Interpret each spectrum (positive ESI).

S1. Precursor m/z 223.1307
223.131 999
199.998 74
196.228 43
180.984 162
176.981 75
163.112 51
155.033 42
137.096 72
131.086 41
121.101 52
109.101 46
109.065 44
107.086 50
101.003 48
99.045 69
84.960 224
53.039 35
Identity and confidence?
Low-mass fragments fit 109.101 C8H13+, 99.045 C5H7O2+, 53.039 C4H5+. It comes off at 1.7 min.

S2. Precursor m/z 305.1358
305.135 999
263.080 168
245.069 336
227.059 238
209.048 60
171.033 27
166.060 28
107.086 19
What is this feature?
Best ion formula, uncertain: C15H22NaO5+. Another ion of the same compound would help confirm this. It comes off at 1.8 min.

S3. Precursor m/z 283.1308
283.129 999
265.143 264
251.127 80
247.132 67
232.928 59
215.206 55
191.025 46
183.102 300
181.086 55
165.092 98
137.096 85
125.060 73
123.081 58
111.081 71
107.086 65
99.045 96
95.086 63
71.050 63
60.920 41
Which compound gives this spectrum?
Low-mass fragments fit 165.092 C10H13O2+, 125.060 C7H9O2+, 123.081 C8H11O+, 111.081 C7H11O+, 107.086 C8H11+, 99.045 C5H7O2+, 95.086 C7H11+. It comes off at 1.7 min.

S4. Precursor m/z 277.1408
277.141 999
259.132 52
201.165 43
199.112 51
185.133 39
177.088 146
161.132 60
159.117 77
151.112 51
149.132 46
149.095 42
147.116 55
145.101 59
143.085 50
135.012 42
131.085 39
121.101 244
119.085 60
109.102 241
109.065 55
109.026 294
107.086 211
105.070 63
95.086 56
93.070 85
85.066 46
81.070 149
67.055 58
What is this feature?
Best ion formula, uncertain: C14H22NaO4+. It comes off at 2.3 min.
Annotated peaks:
  67.055 C5H7+
  81.070 C6H9+
  85.066 C5H9O+
  93.070 C7H9+
  95.086 C7H11+
  105.070 C8H9+
  107.086 C8H11+
  109.026 C4H6NaO2+
  109.065 C7H9O+
  109.102 C8H13+
  119.085 C9H11+
  121.101 C9H13+
  131.085 C10H11+
  145.101 C11H13+
  147.116 C11H15+
  149.132 C11H17+
  151.112 C10H15O+
  159.117 C12H15+
  161.132 C12H17+
  177.088 C9H14NaO2+
  185.133 C14H17+ (H5NaO4 lost)
  199.112 C14H15O+ (H7NaO3 lost)
  259.132 C14H20NaO3+ (H2O lost)
  277.141 C14H22NaO4+ precursor

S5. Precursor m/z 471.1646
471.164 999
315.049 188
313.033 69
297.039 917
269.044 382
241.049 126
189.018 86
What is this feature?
Candidate ion formulas, none certain: C17H31N2O11S+ (score 0.10, explains 86%). It comes off at 2.3 min.

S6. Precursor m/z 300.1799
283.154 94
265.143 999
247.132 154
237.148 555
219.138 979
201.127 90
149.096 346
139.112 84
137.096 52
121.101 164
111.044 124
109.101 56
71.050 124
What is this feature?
Likely formula C15H22O5 ([M+NH4]+, ion C15H26NO5+). It comes off at 2.3 min.

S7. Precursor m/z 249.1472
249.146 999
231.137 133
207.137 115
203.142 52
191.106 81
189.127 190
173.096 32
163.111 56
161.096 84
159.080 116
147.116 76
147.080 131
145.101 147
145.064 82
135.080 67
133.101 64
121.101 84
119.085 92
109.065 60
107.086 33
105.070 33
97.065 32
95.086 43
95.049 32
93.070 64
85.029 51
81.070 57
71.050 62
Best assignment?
Precursor loses H2O to 231.137, C2H2O to 207.137, CH2O2 to 203.142, C2H4O2 to 189.127. Low-mass fragments fit 133.101 C10H13+, 121.101 C9H13+, 119.085 C9H11+, 109.065 C7H9O+, 107.086 C8H11+, 105.070 C8H9+, 97.065 C6H9O+, 95.086 C7H11+, 95.049 C6H7O+, 93.070 C7H9+, 85.029 C4H5O2+, 81.070 C6H9+, 71.050 C4H7O+. It comes off at 2.3 min.

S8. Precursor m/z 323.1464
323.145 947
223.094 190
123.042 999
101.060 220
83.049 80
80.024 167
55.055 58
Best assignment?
Low-mass fragments fit 101.060 C5H9O2+, 83.049 C5H7O+. Candidate ion formulas, none certain: C15H24NaO6+ (score 0.11, explains 69%). It comes off at 1.8 min.

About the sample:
Organism: Croton thorelii
Acquired on: Q Exactive
Sample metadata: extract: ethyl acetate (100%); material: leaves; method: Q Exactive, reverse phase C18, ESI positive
Study: sdiv ecometabolomics toydataset
